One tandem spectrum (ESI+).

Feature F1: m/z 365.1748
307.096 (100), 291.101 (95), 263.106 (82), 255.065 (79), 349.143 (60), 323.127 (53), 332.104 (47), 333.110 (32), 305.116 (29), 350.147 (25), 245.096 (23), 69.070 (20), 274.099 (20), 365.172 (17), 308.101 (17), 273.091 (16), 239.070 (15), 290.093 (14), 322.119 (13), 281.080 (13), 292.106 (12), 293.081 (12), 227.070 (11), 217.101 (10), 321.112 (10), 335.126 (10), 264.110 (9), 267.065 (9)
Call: Small ions: 69.070 C5H9+. Retention 325 s.

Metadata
Organism or sample type: Euphorbiaceae
Acquired on: Q-Exactive Plus
Preparation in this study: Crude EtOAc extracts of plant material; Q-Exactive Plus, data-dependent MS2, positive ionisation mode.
Material: plant crude extract
Method: Q-Exactive Plus, ddMS2, positive mode
Setting: New Caledonia
Extract: ethyl acetate
Study: New Caledonian Euphorbiaceae part1
MassIVE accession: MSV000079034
